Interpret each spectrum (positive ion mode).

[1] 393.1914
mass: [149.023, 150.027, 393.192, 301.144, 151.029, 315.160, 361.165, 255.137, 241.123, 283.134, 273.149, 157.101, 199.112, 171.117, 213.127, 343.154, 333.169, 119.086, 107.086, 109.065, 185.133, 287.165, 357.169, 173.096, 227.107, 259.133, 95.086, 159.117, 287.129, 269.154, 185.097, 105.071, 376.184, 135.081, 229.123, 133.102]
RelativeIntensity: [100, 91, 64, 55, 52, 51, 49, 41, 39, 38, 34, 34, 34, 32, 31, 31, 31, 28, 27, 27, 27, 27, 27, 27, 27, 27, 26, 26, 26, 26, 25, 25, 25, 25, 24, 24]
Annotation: Likely formula C21H28O7 ([M+H]+, ion C21H29O7+). (p = 0.83). Retention 9.1 min.
Peak assignments: 393.192 precursor | 343.154 C20H23O5+ (loss of CH6O2) | 315.160 C19H23O4+ (loss of C2H6O3) | 301.144 C18H21O4+ (loss of C3H8O3) | 287.165 C18H23O3+ | 287.129 C17H19O4+ | 283.134 C18H19O3+ | 273.149 C17H21O3+ | 259.133 C16H19O3+ | 241.123 C16H17O2+ | 229.123 C15H17O2+ | 227.107 C15H15O2+ | 199.112 C14H15O+ | 185.133 C14H17+ | 185.097 C13H13O+ | 173.096 C12H13O+ | 171.117 C13H15+ | 159.117 C12H15+ | 157.101 C12H13+ | 149.023 C8H5O3+ | 135.081 C9H11O+ | 133.102 C10H13+ | 119.086 C9H11+ | 109.065 C7H9O+ | 107.086 C8H11+ | 105.071 C8H9+ | 95.086 C7H11+

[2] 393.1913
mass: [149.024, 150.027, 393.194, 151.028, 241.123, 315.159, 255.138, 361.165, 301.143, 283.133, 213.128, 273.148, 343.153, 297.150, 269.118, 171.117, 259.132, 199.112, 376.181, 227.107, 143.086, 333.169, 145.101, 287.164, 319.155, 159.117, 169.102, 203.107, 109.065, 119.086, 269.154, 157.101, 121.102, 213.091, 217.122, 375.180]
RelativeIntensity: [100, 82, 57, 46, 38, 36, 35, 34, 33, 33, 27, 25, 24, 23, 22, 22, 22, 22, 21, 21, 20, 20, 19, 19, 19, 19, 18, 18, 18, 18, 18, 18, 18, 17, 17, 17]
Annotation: Likely formula C21H28O7 ([M+H]+, ion C21H29O7+). This scan alone may not settle the call. (p = 0.79). Retention 9.0 min.
Peak assignments: 393.194 precursor | 361.165 C20H25O6+ (loss of CH4O) | 319.155 C18H23O5+ (loss of C3H6O2) | 297.150 C19H21O3+ (loss of C2H8O4) | 287.164 C18H23O3+ | 283.133 C18H19O3+ | 269.154 C18H21O2+ | 255.138 C17H19O2+ | 241.123 C16H17O2+ | 227.107 C15H15O2+ | 217.122 C14H17O2+ | 213.128 C15H17O+ | 213.091 C14H13O2+ | 203.107 C13H15O2+ | 199.112 C14H15O+ | 171.117 C13H15+ | 169.102 C13H13+ | 159.117 C12H15+ | 157.101 C12H13+ | 149.024 C8H5O3+ | 145.101 C11H13+ | 143.086 C11H11+ | 121.102 C9H13+ | 119.086 C9H11+ | 109.065 C7H9O+

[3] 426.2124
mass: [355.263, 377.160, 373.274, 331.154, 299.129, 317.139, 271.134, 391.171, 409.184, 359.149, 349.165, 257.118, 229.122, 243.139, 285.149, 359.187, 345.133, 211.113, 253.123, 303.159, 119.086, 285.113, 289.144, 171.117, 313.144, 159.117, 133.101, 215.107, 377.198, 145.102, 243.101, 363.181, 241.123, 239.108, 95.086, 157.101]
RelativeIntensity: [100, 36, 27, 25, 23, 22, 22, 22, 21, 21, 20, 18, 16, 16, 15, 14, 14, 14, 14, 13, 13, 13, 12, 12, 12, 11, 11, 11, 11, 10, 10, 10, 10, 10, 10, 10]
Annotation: Likely formula C21H28O8 ([M+NH4]+, ion C21H32NO8+). (p = 0.95). Retention 8.8 min.
Peak assignments: 377.160 C20H25O7+ (loss of CH7NO) | 363.181 C20H27O6+ (loss of CH5NO2) | 349.165 C19H25O6+ (loss of C2H7NO2) | 345.133 C19H21O6+ (loss of C2H11NO2) | 331.154 C19H23O5+ (loss of C2H9NO3) | 317.139 C18H21O5+ | 313.144 C19H21O4+ | 303.159 C18H23O4+ | 299.129 C18H19O4+ | 289.144 C17H21O4+ | 285.149 C18H21O3+ | 243.139 C16H19O2+ | 229.122 C15H17O2+ | 215.107 C14H15O2+ | 211.113 C15H15O+ | 171.117 C13H15+ | 159.117 C12H15+ | 157.101 C12H13+ | 145.102 C11H13+ | 133.101 C10H13+ | 119.086 C9H11+ | 95.086 C7H11+

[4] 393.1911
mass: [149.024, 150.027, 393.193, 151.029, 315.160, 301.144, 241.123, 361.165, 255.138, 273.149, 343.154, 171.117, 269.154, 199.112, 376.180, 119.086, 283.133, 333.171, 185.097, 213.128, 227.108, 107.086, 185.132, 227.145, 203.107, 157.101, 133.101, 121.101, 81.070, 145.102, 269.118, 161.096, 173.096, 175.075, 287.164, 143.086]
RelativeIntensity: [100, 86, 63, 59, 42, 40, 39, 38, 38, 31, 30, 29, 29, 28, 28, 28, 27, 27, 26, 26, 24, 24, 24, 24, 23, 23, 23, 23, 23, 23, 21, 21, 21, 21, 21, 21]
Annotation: Likely formula C21H28O7 ([M+H]+, ion C21H29O7+). (p = 0.82). Retention 8.9 min.
Peak assignments: 393.193 precursor | 361.165 C20H25O6+ (loss of CH4O) | 343.154 C20H23O5+ (loss of CH6O2) | 333.171 C19H25O5+ (loss of C2H4O2) | 315.160 C19H23O4+ (loss of C2H6O3) | 301.144 C18H21O4+ (loss of C3H8O3) | 283.133 C18H19O3+ | 273.149 C17H21O3+ | 269.154 C18H21O2+ | 241.123 C16H17O2+ | 227.145 C16H19O+ | 227.108 C15H15O2+ | 213.128 C15H17O+ | 203.107 C13H15O2+ | 199.112 C14H15O+ | 185.132 C14H17+ | 185.097 C13H13O+ | 175.075 C11H11O2+ | 173.096 C12H13O+ | 171.117 C13H15+ | 161.096 C11H13O+ | 157.101 C12H13+ | 149.024 C8H5O3+ | 145.102 C11H13+ | 143.086 C11H11+ | 133.101 C10H13+ | 121.101 C9H13+ | 119.086 C9H11+ | 107.086 C8H11+ | 81.070 C6H9+

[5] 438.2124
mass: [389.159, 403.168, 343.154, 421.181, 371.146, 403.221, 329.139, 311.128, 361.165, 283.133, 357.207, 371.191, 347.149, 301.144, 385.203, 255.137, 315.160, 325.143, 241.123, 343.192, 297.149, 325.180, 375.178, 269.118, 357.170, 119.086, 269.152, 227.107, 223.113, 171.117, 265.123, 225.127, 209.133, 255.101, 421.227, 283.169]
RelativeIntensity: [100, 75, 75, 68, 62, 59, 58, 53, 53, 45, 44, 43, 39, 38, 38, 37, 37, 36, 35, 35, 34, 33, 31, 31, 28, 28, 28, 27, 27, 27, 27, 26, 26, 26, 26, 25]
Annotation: Likely formula C22H28O8 ([M+NH4]+, ion C22H32NO8+). Retention 8.3 min.

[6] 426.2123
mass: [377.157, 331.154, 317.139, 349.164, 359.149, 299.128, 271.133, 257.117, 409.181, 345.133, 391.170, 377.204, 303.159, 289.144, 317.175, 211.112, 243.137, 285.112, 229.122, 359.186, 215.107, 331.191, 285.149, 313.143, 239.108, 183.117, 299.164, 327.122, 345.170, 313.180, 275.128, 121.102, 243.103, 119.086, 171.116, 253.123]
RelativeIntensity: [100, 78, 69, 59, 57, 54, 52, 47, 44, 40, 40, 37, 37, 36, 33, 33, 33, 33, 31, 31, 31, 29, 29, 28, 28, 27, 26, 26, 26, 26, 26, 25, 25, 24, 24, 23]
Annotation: Likely formula C21H28O8 ([M+NH4]+, ion C21H32NO8+). Retention 9.0 min.

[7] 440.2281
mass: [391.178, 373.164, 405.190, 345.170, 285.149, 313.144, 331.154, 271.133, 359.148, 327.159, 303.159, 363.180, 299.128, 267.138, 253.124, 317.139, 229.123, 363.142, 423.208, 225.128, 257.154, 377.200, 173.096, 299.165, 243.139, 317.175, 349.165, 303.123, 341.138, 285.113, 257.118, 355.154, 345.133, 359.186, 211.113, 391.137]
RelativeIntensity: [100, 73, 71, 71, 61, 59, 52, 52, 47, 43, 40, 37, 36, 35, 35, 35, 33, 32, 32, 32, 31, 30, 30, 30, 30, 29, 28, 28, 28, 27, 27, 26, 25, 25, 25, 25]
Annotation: Likely formula C22H30O8 ([M+NH4]+, ion C22H34NO8+). Retention 8.7 min.

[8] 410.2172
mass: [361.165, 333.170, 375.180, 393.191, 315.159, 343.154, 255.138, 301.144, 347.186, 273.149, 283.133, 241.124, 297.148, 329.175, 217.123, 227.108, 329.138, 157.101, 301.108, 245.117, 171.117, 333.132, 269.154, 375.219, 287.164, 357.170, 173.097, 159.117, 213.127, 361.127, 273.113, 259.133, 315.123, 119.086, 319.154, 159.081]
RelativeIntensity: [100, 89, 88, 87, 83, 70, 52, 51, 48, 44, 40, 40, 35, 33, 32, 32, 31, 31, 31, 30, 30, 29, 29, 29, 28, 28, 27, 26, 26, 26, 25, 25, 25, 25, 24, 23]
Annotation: Likely formula C21H28O7 ([M+NH4]+, ion C21H32NO7+). (p = 0.95). Retention 8.8 min.
Peak assignments: 393.191 C21H29O7+ (loss of NH3) | 375.180 C21H27O6+ (loss of H2O + NH3) | 347.186 C20H27O5+ (loss of CH5NO2) | 343.154 C20H23O5+ (loss of CH9NO2) | 333.170 C19H25O5+ (loss of C2H7NO2) | 329.175 C20H25O4+ (loss of CH7NO3) | 319.154 C18H23O5+ (loss of C3H9NO2) | 315.159 C19H23O4+ (loss of C2H9NO3) | 301.144 C18H21O4+ | 273.149 C17H21O3+ | 269.154 C18H21O2+ | 259.133 C16H19O3+ | 217.123 C14H17O2+ | 173.097 C12H13O+ | 171.117 C13H15+ | 159.117 C12H15+ | 159.081 C11H11O+ | 157.101 C12H13+ | 119.086 C9H11+

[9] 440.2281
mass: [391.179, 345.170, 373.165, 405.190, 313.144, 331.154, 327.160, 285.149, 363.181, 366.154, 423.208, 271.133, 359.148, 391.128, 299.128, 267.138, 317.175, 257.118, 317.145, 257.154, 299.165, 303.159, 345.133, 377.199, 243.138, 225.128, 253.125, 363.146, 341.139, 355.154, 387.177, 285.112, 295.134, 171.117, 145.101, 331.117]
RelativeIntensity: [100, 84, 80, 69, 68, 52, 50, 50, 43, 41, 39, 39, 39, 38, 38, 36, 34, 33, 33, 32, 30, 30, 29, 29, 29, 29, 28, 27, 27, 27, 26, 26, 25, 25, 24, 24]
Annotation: Likely formula C22H30O8 ([M+NH4]+, ion C22H34NO8+). Retention 8.5 min.

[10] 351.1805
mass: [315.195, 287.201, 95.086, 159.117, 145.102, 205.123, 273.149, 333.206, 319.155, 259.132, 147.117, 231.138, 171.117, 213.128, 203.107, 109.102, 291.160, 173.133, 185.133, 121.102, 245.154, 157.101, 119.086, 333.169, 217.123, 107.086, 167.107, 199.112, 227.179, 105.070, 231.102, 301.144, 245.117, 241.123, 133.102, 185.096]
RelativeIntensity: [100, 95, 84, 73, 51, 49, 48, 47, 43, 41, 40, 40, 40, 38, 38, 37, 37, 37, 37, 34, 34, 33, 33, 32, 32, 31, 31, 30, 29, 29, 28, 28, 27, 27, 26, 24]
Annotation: Ion formula C19H27O6+; adduct and structure open. (p = 0.99). Retention 8.8 min.
Peak assignments: 319.155 C18H23O5+ (loss of CH4O) | 301.144 C18H21O4+ (loss of CH6O2) | 291.160 C17H23O4+ (loss of C2H4O2) | 273.149 C17H21O3+ (loss of C2H6O3) | 245.154 C16H21O2+ | 241.123 C16H17O2+ | 231.102 C14H15O3+ | 217.123 C14H17O2+ | 213.128 C15H17O+ | 205.123 C13H17O2+ | 203.107 C13H15O2+ | 199.112 C14H15O+ | 185.133 C14H17+ | 185.096 C13H13O+ | 173.133 C13H17+ | 171.117 C13H15+ | 167.107 C10H15O2+ | 159.117 C12H15+ | 157.101 C12H13+ | 147.117 C11H15+ | 145.102 C11H13+ | 133.102 C10H13+ | 121.102 C9H13+ | 119.086 C9H11+ | 109.102 C8H13+ | 107.086 C8H11+ | 105.070 C8H9+ | 95.086 C7H11+

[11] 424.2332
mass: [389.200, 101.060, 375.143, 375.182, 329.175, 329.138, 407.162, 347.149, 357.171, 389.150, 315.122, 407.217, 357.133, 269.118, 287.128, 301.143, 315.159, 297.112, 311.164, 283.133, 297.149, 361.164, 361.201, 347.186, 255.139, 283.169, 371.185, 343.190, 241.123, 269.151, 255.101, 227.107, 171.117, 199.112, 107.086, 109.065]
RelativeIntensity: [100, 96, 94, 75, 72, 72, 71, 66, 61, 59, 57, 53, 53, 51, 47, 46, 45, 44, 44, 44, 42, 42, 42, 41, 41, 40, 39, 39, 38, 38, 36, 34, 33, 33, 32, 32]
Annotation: Likely formula C22H30O7 ([M+NH4]+, ion C22H34NO7+). Retention 8.3 min.

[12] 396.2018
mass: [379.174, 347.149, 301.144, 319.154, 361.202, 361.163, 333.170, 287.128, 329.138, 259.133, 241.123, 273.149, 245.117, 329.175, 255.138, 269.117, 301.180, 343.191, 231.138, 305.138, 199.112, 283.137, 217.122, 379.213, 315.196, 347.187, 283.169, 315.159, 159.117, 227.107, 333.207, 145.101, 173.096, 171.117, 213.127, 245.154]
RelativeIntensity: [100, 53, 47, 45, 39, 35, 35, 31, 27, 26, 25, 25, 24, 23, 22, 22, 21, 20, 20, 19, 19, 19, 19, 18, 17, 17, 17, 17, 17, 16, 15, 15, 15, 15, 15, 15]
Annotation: Likely formula C20H26O7 ([M+NH4]+, ion C20H30NO7+). (p = 0.95). Retention 8.5 min.
Peak assignments: 347.149 C19H23O6+ (loss of CH7NO) | 329.138 C19H21O5+ (loss of CH9NO2) | 319.154 C18H23O5+ (loss of C2H7NO2) | 315.159 C19H23O4+ (loss of CH7NO3) | 305.138 C17H21O5+ (loss of C3H9NO2) | 301.144 C18H21O4+ (loss of C2H9NO3) | 287.128 C17H19O4+ | 283.169 C19H23O2+ | 273.149 C17H21O3+ | 269.117 C17H17O3+ | 245.154 C16H21O2+ | 217.122 C14H17O2+ | 213.127 C15H17O+ | 199.112 C14H15O+ | 173.096 C12H13O+ | 171.117 C13H15+ | 159.117 C12H15+ | 145.101 C11H13+

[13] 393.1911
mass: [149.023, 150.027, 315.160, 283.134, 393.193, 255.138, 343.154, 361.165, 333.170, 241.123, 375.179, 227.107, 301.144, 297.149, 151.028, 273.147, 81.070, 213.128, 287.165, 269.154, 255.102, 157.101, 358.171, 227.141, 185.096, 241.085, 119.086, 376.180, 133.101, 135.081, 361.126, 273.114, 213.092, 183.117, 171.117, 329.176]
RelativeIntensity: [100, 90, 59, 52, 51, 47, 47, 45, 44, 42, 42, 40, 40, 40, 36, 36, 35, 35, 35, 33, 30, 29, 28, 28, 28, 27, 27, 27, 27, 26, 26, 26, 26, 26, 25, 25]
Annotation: Likely formula C21H28O7 ([M+H]+, ion C21H29O7+). (p = 0.71). Retention 8.4 min.
Peak assignments: 393.193 precursor | 361.165 C20H25O6+ (loss of CH4O) | 343.154 C20H23O5+ (loss of CH6O2) | 333.170 C19H25O5+ (loss of C2H4O2) | 329.176 C20H25O4+ (loss of CH2O2 + H2O) | 315.160 C19H23O4+ (loss of C2H6O3) | 301.144 C18H21O4+ (loss of C3H8O3) | 297.149 C19H21O3+ (loss of C2H8O4) | 287.165 C18H23O3+ | 283.134 C18H19O3+ | 273.114 C16H17O4+ | 269.154 C18H21O2+ | 255.138 C17H19O2+ | 241.123 C16H17O2+ | 213.128 C15H17O+ | 213.092 C14H13O2+ | 185.096 C13H13O+ | 183.117 C14H15+ | 171.117 C13H15+ | 157.101 C12H13+ | 149.023 C8H5O3+ | 135.081 C9H11O+ | 133.101 C10H13+ | 119.086 C9H11+ | 81.070 C6H9+

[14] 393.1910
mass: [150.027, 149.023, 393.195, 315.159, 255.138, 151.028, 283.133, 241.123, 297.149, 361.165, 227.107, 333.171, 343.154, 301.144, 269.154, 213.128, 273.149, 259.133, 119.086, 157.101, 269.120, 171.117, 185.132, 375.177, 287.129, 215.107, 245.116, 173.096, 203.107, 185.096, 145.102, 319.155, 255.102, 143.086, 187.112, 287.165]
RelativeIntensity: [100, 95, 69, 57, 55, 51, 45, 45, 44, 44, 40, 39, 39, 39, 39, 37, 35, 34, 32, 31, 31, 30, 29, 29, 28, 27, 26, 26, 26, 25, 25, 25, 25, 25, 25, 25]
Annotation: Likely formula C21H28O7 ([M+H]+, ion C21H29O7+). (p = 0.82). Retention 8.7 min.
Peak assignments: 393.195 precursor | 361.165 C20H25O6+ (loss of CH4O) | 343.154 C20H23O5+ (loss of CH6O2) | 333.171 C19H25O5+ (loss of C2H4O2) | 319.155 C18H23O5+ (loss of C3H6O2) | 315.159 C19H23O4+ (loss of C2H6O3) | 301.144 C18H21O4+ (loss of C3H8O3) | 297.149 C19H21O3+ (loss of C2H8O4) | 287.165 C18H23O3+ | 287.129 C17H19O4+ | 273.149 C17H21O3+ | 269.154 C18H21O2+ | 259.133 C16H19O3+ | 255.138 C17H19O2+ | 241.123 C16H17O2+ | 227.107 C15H15O2+ | 215.107 C14H15O2+ | 213.128 C15H17O+ | 203.107 C13H15O2+ | 187.112 C13H15O+ | 185.096 C13H13O+ | 173.096 C12H13O+ | 171.117 C13H15+ | 157.101 C12H13+ | 149.023 C8H5O3+ | 145.102 C11H13+ | 143.086 C11H11+ | 119.086 C9H11+

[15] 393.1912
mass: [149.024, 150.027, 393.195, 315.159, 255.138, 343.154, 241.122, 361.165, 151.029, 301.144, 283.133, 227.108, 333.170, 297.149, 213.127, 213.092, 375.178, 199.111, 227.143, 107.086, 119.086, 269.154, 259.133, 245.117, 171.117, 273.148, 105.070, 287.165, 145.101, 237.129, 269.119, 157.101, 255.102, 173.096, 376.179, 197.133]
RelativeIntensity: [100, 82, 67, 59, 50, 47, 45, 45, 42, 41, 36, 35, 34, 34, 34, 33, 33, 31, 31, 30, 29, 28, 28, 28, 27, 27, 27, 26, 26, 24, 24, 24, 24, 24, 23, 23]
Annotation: Fragments with one fitting formula: 171.117 C13H15+, 119.086 C9H11+, 107.086 C8H11+, 105.070 C8H9+. Retention 8.5 min.

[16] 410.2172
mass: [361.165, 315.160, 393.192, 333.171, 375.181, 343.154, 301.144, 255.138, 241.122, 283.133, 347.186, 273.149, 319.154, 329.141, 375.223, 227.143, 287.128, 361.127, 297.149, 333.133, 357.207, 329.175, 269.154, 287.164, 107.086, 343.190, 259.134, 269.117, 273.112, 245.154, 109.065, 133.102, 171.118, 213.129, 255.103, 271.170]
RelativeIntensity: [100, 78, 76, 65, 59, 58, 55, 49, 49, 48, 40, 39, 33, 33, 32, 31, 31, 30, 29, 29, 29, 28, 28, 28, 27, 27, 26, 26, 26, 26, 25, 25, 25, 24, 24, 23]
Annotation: Likely formula C21H28O7 ([M+NH4]+, ion C21H32NO7+). (p = 0.95). Retention 9.1 min.
Peak assignments: 393.192 C21H29O7+ (loss of NH3) | 375.181 C21H27O6+ (loss of H2O + NH3) | 347.186 C20H27O5+ (loss of CH5NO2) | 343.154 C20H23O5+ (loss of CH9NO2) | 333.171 C19H25O5+ (loss of C2H7NO2) | 329.175 C20H25O4+ (loss of CH7NO3) | 329.141 C19H21O5+ (loss of C2H11NO2) | 315.160 C19H23O4+ (loss of C2H9NO3) | 301.144 C18H21O4+ | 297.149 C19H21O3+ | 283.133 C18H19O3+ | 273.149 C17H21O3+ | 271.170 C18H23O2+ | 269.154 C18H21O2+ | 259.134 C16H19O3+ | 245.154 C16H21O2+ | 227.143 C16H19O+ | 213.129 C15H17O+ | 171.118 C13H15+ | 133.102 C10H13+ | 109.065 C7H9O+ | 107.086 C8H11+

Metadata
Source given for the study: environmental samples
Mass spectrometer: Q Exactive
Preparation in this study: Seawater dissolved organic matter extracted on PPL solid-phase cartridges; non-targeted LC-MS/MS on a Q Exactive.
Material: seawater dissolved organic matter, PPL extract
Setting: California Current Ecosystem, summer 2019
Extract: PPL solid-phase extraction
Title: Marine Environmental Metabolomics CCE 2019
